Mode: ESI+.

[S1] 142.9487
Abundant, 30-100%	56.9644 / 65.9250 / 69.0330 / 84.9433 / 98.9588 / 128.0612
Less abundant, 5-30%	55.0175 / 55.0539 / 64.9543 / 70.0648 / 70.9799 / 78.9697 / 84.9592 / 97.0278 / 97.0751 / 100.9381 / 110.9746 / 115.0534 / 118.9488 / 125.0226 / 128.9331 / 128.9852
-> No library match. No confident formula. Precursor loses C2H2O to 100.9381, CO2 to 98.9588. Elutes at 17.4 min.

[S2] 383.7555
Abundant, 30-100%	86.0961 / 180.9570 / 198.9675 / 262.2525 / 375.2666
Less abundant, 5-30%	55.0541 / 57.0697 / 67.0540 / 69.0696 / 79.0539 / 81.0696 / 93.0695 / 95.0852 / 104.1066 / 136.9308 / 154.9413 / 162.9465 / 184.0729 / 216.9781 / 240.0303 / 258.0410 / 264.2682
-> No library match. No confident formula. Fragments with one fitting formula: 104.1066 C5H14NO+, 95.0852 C7H11+, 93.0695 C7H9+, 86.0961 C5H12N+, 81.0696 C6H9+, 79.0539 C6H7+, 69.0696 C5H9+, 67.0540 C5H7+, 57.0697 C4H9+, 55.0541 C4H7+. Elutes at 17.4 min.

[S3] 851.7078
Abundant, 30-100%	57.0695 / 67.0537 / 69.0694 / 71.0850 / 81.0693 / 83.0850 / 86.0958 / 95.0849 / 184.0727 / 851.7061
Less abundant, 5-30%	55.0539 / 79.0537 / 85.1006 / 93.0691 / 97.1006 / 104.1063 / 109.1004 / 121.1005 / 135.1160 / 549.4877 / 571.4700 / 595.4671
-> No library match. No confident formula. Fragments with one fitting formula: 135.1160 C10H15+, 121.1005 C9H13+, 109.1004 C8H13+, 104.1063 C5H14NO+, 97.1006 C7H13+, 95.0849 C7H11+, 93.0691 C7H9+, 86.0958 C5H12N+, 85.1006 C6H13+, 83.0850 C6H11+, 81.0693 C6H9+, 79.0537 C6H7+, 71.0850 C5H11+, 69.0694 C5H9+, 67.0537 C5H7+, 57.0695 C4H9+, 55.0539 C4H7+. Elutes at 17.4 min.

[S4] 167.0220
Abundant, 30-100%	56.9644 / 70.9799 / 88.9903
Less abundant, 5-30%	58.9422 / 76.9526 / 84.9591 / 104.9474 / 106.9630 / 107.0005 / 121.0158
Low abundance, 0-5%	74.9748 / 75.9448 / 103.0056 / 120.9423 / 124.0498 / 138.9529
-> Likely inorganic or metal-containing ion. Elutes at 17.4 min.

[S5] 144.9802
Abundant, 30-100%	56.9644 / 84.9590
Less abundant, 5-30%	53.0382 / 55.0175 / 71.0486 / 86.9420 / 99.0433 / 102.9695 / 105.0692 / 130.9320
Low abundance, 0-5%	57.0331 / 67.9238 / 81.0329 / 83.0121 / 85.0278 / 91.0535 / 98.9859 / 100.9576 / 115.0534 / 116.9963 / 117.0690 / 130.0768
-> Likely inorganic or metal-containing ion. This scan alone may not settle the call. Elutes at 17.4 min.

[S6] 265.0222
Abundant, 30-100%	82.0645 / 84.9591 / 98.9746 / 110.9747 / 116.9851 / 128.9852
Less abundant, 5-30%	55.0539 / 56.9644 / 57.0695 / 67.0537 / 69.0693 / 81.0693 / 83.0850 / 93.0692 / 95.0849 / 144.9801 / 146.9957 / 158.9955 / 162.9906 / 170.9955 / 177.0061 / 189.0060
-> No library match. No confident formula. Precursor loses C6H12O6 to 84.9591. Fragments with one fitting formula: 82.0645 C5H8N+, 57.0695 C4H9+, 55.0539 C4H7+. Elutes at 17.4 min.

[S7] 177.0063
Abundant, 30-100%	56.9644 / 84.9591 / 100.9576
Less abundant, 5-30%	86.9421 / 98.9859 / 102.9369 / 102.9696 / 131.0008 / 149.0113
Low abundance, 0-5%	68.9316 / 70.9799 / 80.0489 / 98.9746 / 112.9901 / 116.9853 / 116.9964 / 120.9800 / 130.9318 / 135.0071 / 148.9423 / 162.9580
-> Likely inorganic or metal-containing ion. Elutes at 17.4 min.

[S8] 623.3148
Abundant, 30-100%	57.0695 [C4H9+] / 67.0537 [C5H7+] / 95.0849 [C7H11+] / 265.0074 [C6H11NaO8P+] / 283.0180 [C6H13NaO9P+] / 301.0161 / 341.3043 / 357.0440 / 443.2522 / 623.3121 [C27H53NaO12P+ (precursor)]
Less abundant, 5-30%	55.0539 [C4H7+] / 69.0694 [C5H9+] / 71.0850 [C5H11+] / 79.0536 [C6H7+] / 81.0693 [C6H9+] / 83.0850 [C6H11+] / 91.0537 [C7H7+] / 93.0692 [C7H9+] / 109.1004 [C8H13+] / 176.9917 [C3H7NaO5P+] / 203.0517 [C6H12NaO6+] / 461.2622
-> A weak lead: LPI 18:0, C27H53O12P, [M+Na]+. Elutes at 17.4 min.

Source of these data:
Organism or sample type: Homo sapiens
Acquired on: Orbitrap Fusion Lumos
Study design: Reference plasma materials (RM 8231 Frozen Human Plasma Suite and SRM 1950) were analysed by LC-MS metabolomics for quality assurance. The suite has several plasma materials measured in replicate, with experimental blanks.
Material: plasma (NIST RM 8231 suite)
Extract: cold ethanol protein precipitation
Method: C18 HSS T3, positive mode
Group: suite 2 material C
Title: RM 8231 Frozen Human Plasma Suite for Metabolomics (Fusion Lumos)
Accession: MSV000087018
